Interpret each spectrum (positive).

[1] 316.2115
84.082	6	C5H10N+
99.045	5	C5H7O2+
102.092	5	C5H12NO+
123.118	7
159.065	21	C7H11O4+
176.092	20	C7H14NO4+
216.123	92	C10H18NO4+
217.126	11
316.211	100	precursor
Assignment: Tentatively COC(=O)CCC(=O)OCCN1C(C)(C)CC(O)CC1(C)C (C16H29NO5, [M+H]+). RT = 1.4 min.
Ranked candidates for C16H29NO5 [M+H]+: 0.65 COC(=O)CCC(=O)OCCN1C(C)(C)CC(O)CC1(C)C; 0.06 C=C(CC(=O)OC)OOCCN1C(C)(C)CC(O)CC1(C)C; 0.03 COC(=O)CCC(=O)OCCN1C(C)(C)CCC(O)C1(C)C; 0.26 something else

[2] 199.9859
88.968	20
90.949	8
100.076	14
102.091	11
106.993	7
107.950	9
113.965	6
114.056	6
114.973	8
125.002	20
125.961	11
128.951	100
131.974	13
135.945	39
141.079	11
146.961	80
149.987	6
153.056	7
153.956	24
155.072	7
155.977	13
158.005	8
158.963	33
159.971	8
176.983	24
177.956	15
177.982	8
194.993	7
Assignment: Likely inorganic or metal-containing ion. RT = 1.4 min

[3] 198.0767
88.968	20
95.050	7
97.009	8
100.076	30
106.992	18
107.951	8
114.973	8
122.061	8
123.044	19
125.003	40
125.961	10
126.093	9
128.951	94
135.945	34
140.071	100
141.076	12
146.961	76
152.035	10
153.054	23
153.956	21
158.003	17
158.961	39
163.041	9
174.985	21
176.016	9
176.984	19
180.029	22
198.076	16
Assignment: Ion formula probably C9H12NO4+. This scan alone may not settle the call. Much of the strong signal is not assigned to this ion. RT = 1.4 min

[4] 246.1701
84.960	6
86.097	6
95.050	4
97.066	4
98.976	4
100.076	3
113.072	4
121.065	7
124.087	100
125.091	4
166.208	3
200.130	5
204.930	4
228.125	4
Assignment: Ion formula probably C12H24NO4+. The call may need more than this one scan. RT = 1.5 min

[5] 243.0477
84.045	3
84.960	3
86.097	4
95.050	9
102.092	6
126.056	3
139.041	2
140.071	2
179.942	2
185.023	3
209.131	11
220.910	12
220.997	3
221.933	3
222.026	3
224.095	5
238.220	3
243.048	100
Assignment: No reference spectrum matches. No formula scored well. Small ions: 84.045 C4H6NO+. RT = 1.5 min

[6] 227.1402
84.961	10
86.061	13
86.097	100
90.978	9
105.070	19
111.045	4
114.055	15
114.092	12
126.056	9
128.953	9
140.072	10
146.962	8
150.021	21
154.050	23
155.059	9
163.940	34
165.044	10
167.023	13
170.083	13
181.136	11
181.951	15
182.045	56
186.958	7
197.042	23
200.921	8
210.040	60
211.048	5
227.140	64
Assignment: Likely formula C11H18N2O3 ([M+H]+, ion C11H19N2O3+). RT = 1.5 min

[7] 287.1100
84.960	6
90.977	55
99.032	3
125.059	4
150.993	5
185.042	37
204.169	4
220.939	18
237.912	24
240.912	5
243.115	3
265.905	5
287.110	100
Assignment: Ion formula probably C11H20NaO7+. This scan alone may not settle the call. RT = 1.5 min

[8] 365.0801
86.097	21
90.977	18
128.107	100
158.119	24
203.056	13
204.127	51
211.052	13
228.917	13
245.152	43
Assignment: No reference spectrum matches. No formula scored well. Small ions: 128.107 C7H14NO+, 86.097 C5H12N+. RT = 1.5 min

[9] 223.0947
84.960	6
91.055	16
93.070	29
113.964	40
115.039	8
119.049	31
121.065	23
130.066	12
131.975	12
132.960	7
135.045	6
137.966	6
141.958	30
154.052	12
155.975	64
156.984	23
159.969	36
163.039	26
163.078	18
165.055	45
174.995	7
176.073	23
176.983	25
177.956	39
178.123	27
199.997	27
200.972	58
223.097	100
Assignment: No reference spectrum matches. No formula scored well. Small ions: 130.066 C9H8N+, 115.039 C5H7O3+, 93.070 C7H9+. RT = 1.5 min

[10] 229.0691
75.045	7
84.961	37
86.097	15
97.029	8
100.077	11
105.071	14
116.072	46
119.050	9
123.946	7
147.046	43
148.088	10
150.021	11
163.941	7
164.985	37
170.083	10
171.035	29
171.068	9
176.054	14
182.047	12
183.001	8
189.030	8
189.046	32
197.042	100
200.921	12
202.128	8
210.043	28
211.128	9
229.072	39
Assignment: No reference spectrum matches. No formula scored well. Neutral losses: CH4O to 197.042. Small ions: 105.071 C8H9+, 75.045 C3H7O2+. RT = 1.5 min

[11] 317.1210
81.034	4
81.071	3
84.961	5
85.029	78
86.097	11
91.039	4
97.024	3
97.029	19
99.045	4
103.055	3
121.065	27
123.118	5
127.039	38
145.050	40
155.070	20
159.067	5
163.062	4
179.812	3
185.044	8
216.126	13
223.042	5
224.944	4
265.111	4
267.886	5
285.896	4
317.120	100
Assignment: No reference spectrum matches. No formula scored well. Small ions: 123.118 C9H15+, 91.039 C3H7O3+, 86.097 C5H12N+, 85.029 C4H5O2+, 81.034 C5H5O+. RT = 1.5 min

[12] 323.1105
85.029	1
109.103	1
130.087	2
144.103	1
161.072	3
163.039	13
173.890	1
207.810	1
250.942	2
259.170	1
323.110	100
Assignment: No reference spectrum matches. No formula scored well. Small ions: 130.087 C6H12NO2+, 85.029 C4H5O2+. RT = 1.5 min

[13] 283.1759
81.071	5	C6H9+
85.029	8	C4H5O2+
89.060	100	C4H9O2+ (piece *CCOCCO)
93.071	3
95.050	4
103.040	8	C4H7O3+
105.070	77	C8H9+
121.066	13
122.098	6
132.081	5
133.086	54	C6H13O3+ (piece *CCOCCOCCO)
152.059	4
163.040	3
177.115	7
180.013	6
204.918	4
206.120	4
220.910	4
224.132	41
239.152	8
266.142	15
283.180	4
Assignment: [M+H]+ of C12H26O7, probably Hexaethylene glycol, OCCOCCOCCOCCOCCOCCO. Likely class: Organooxygen compounds. RT = 1.5 min.
Ranked candidates for C12H26O7 [M+H]+: 0.80 Hexaethylene glycol, OCCOCCOCCOCCOCCOCCO; 0.20 something else

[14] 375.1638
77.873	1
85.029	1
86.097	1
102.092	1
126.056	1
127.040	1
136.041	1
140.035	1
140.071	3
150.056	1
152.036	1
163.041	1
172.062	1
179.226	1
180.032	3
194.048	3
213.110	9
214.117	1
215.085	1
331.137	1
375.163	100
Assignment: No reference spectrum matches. No formula scored well. Neutral losses: C6H10O5 to 213.110. Small ions: 140.071 C7H10NO2+, 140.035 C6H6NO3+, 102.092 C5H12NO+, 86.097 C5H12N+, 85.029 C4H5O2+. RT = 1.5 min

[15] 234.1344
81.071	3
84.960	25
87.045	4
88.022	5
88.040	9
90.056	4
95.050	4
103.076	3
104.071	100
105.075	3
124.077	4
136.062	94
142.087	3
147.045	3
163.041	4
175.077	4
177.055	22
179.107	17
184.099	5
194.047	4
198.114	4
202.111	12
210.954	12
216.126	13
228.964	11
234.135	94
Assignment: Likely formula C10H19NO5 ([M+H]+, ion C10H20NO5+). RT = 1.5 min

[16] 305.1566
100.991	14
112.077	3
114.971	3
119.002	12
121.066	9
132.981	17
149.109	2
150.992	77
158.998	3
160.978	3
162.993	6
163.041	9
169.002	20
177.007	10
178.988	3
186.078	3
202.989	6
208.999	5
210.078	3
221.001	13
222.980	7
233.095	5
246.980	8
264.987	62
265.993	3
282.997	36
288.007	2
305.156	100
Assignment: Ion formula C12H26NaO7+; adduct and structure open. This ion alone may not settle the call. Much of the strong signal is not assigned to this ion. RT = 1.5 min

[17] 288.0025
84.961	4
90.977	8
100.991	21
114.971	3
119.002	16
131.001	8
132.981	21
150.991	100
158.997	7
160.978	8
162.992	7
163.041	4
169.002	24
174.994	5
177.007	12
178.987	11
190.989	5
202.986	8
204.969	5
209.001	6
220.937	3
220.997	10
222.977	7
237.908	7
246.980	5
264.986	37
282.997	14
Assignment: Probably not a sample metabolite as such: calcium adduct ion, CaC9H9N2O5Na+. RT = 1.5 min

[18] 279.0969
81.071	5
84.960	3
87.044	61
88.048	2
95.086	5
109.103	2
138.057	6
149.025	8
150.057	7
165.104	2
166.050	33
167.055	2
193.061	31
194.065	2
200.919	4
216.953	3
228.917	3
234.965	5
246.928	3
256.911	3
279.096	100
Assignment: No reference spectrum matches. Candidate ion formulas, none certain: C13H15N2O5+ (52% of fragment height). If right, neutral C13H14N2O5, [M+H]+. Under C13H15N2O5+: fragments: 193.061 C9H9N2O3+, 166.050 C8H8NO3+, 95.086 C7H11+, 87.044 C4H7O2+, 81.071 C6H9+. RT = 1.6 min

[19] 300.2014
85.029	4
86.097	18
89.060	100	C4H9O2+ (piece *CCOCCO)
116.072	11
133.086	51	C6H13O3+ (piece *CCOCCOCCO)
177.112	18
199.183	4
237.913	3
255.020	4
273.032	8
283.175	41	C12H27O7+ (loss of NH3)
284.182	12
Assignment: [M+NH4]+ of C12H26O7, probably Hexaethylene glycol, OCCOCCOCCOCCOCCOCCO. Likely class: Organooxygen compounds. RT = 1.6 min.
Ranked candidates for C12H26O7 [M+NH4]+: 0.90 Hexaethylene glycol, OCCOCCOCCOCCOCCOCCO; 0.10 something else

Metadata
Source: Zea mays with Bacillus subtilis
Instrument: Q-Exactive
Preparation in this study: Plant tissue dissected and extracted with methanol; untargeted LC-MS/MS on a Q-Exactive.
Treatment: Bacillus subtilis inoculation
Extract: methanol
Material: corn plant tissue
Dataset: Corn-Bacillus Interaction V
Keywords: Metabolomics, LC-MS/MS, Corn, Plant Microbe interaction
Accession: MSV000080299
